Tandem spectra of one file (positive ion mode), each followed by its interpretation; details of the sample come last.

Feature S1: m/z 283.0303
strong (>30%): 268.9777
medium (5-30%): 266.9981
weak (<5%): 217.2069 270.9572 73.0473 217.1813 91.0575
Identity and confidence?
Likely inorganic or metal-containing ion. RT 1.5 min.

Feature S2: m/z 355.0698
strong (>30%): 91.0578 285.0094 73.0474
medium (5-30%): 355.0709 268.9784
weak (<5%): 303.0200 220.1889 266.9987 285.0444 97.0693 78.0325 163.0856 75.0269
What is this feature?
Likely siloxane background ion. RT 1.5 min.

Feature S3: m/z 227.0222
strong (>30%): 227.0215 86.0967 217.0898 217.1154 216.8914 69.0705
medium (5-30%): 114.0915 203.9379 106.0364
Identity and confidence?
Likely inorganic or metal-containing ion. This scan alone may not settle the call. RT 1.5 min.

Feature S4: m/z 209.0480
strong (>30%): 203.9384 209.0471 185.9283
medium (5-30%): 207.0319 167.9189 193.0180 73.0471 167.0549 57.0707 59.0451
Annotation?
Likely inorganic or metal-containing ion. RT 1.5 min.

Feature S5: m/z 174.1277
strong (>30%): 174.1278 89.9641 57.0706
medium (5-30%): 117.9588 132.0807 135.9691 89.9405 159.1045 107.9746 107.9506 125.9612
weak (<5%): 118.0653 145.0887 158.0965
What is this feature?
Losses from the precursor: C3H6 to 132.0807. Ion formula C12H16N+; adduct and structure open. RT 1.5 min.

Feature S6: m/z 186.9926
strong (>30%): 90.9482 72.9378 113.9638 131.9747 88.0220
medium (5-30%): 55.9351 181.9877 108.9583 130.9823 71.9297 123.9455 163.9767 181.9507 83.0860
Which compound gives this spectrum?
Likely inorganic or metal-containing ion. RT 1.5 min.

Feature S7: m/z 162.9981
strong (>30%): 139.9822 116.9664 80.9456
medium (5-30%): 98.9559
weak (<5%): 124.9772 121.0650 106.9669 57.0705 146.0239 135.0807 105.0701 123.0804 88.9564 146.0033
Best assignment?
Likely inorganic or metal-containing ion. RT 1.5 min.

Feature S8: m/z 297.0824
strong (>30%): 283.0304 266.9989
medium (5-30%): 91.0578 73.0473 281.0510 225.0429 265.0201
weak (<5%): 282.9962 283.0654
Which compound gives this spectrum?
Likely iron adduct ion: FeC10H25O4S+. RT 1.6 min.

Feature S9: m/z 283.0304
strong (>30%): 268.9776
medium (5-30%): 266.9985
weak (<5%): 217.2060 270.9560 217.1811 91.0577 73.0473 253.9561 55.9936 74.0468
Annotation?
Likely inorganic or metal-containing ion. RT 1.6 min.

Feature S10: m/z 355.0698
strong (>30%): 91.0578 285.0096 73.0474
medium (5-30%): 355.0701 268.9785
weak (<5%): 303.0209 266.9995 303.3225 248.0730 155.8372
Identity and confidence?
Likely siloxane background ion. RT 1.6 min.

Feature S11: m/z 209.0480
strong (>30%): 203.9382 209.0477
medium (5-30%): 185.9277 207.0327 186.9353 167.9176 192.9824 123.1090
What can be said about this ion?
Likely inorganic or metal-containing ion. RT 1.6 min.

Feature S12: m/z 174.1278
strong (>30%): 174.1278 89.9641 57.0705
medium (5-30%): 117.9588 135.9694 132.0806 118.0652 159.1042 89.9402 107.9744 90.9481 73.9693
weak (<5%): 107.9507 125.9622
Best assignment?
Losses from the precursor: C3H6 to 132.0806, C4H8 to 118.0652. Ion formula C12H16N+; adduct and structure open. RT 1.6 min.

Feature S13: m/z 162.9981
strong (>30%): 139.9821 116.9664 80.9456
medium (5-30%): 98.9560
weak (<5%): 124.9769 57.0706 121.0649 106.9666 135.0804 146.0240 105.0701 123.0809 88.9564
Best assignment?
Likely inorganic or metal-containing ion. RT 1.6 min.

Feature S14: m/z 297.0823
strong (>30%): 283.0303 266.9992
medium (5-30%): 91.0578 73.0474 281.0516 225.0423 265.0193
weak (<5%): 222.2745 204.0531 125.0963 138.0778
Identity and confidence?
Likely iron adduct ion: FeC10H25O4S+. RT 1.7 min.

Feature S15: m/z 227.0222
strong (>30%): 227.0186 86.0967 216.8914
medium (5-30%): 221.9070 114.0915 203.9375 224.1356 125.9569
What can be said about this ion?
Likely inorganic or metal-containing ion. This scan alone may not settle the call. RT 1.7 min.

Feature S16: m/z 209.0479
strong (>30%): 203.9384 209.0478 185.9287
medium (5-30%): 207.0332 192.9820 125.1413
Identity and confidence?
Likely inorganic or metal-containing ion. RT 1.7 min.

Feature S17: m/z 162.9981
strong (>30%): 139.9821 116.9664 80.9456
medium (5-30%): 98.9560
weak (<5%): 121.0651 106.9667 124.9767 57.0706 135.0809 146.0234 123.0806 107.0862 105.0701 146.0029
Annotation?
Likely inorganic or metal-containing ion. RT 1.7 min.

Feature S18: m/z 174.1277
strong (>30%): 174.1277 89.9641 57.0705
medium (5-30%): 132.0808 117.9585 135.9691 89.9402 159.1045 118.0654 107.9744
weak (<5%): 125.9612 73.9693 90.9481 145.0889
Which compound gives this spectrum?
Losses from the precursor: C3H6 to 132.0808, C4H8 to 118.0654. Ion formula C12H16N+; adduct and structure open. RT 1.7 min.

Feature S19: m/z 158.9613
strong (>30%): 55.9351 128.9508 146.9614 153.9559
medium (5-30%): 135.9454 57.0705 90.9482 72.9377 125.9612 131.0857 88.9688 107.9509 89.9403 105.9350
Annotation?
Likely inorganic or metal-containing ion. RT 1.7 min.

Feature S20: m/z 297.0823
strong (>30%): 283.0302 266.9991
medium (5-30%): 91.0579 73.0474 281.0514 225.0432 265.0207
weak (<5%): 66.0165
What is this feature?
Likely iron adduct ion: FeC10H25O4S+. RT 1.7 min.

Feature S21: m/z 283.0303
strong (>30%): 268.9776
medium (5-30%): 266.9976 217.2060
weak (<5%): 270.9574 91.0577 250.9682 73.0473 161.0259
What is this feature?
Likely inorganic or metal-containing ion. RT 1.8 min.

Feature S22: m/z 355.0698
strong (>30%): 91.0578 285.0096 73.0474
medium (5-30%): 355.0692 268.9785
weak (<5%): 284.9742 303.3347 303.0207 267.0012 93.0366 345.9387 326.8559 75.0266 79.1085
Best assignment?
Likely siloxane background ion. RT 1.8 min.

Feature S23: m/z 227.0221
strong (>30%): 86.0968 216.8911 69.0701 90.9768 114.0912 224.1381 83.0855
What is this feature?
Likely inorganic or metal-containing ion. This scan alone may not settle the call. RT 1.8 min.

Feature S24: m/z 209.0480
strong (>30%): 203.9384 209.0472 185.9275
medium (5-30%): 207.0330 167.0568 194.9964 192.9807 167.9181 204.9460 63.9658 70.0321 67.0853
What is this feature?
Likely inorganic or metal-containing ion. RT 1.8 min.

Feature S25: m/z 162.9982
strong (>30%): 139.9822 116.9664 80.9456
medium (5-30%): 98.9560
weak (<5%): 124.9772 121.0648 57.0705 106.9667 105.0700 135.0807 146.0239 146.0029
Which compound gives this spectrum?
Likely inorganic or metal-containing ion. RT 1.8 min.

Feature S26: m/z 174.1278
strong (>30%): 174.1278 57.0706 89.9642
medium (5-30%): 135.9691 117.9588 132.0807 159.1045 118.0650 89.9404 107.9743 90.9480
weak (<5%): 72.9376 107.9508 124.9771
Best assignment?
Losses from the precursor: C3H6 to 132.0807, C4H8 to 118.0650. Tentatively 2,2,4-Trimethyl-1,2-dihydroquinoline, CC1=CC(C)(C)Nc2ccccc21 (C12H15N, [M+H]+). RT 1.8 min.

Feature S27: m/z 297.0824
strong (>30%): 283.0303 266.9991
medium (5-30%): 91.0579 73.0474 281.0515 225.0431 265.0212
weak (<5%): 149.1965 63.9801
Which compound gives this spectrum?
Likely iron adduct ion: FeC10H25O4S+. RT 1.8 min.

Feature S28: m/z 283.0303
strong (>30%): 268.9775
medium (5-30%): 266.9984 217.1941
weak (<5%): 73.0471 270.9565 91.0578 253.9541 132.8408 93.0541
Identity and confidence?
Likely inorganic or metal-containing ion. RT 1.8 min.

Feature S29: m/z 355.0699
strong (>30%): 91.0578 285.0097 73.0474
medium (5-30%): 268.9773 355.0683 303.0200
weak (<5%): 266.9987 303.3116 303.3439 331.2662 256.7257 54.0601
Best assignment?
Likely siloxane background ion. RT 1.9 min.

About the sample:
Instrument: Q Exactive HF
Study design: A panel of cyanobacterial strains was grown and sampled as culture supernatant (solid-phase extracted) and as cell pellet extract for non-targeted LC-MS/MS metabolomics. The study supports a native metabolomics screen for chymotrypsin-binding protease inhibitors. Blanks, a medium control and a QC are included.
Run type: blank
Method: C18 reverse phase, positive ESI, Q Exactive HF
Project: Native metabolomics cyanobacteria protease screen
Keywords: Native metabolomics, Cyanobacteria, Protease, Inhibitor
